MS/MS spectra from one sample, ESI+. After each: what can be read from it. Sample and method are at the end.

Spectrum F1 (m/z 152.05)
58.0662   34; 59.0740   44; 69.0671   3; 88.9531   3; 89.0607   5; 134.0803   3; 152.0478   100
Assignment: Small ions: 89.0607 C4H9O2+, 58.0662 C3H8N+. No confident formula. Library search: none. Eluted at 834 s.

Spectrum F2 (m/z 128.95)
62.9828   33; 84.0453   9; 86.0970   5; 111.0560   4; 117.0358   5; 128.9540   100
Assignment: No confident formula. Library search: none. Eluted at 843 s.

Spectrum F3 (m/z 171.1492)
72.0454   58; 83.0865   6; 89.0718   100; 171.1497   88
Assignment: Small ions: 89.0718 C3H9N2O+, 83.0865 C6H11+, 72.0454 C3H6NO+. No confident formula. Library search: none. Eluted at 832 s.

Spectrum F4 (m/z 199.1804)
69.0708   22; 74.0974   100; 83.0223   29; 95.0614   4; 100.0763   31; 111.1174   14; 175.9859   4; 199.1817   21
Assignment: Small ions: 111.1174 C8H15+, 74.0974 C4H12N+, 69.0708 C5H9+. No confident formula. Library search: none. Eluted at 836 s.

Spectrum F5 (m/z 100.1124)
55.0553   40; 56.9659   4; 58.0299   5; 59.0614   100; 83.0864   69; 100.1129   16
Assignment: Small ions: 83.0864 C6H11+, 55.0553 C4H7+. No confident formula. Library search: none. Eluted at 837 s.

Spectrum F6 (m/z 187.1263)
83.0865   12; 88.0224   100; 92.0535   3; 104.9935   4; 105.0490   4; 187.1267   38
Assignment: Small ions: 83.0865 C6H11+. No confident formula. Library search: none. Eluted at 832 s.

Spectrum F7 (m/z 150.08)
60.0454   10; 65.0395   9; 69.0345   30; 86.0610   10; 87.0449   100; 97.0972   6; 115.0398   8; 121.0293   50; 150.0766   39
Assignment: No confident formula. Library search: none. Eluted at 836 s.

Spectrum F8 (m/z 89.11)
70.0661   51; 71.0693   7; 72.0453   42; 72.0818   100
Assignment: Small ions: 72.0818 C4H10N+. No confident formula. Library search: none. Eluted at 840 s.

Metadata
Species: Bradyrhizobium
Instrument: Q Exactive
Preparation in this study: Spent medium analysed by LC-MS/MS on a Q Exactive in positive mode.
This injection: material: spent medium; treatment: bacterial isolate incubation in plant exudates; strain: URHA0013; method: Q Exactive, positive mode, LC-MS/MS
Dataset: Avena isolates exudates uptake
Accession: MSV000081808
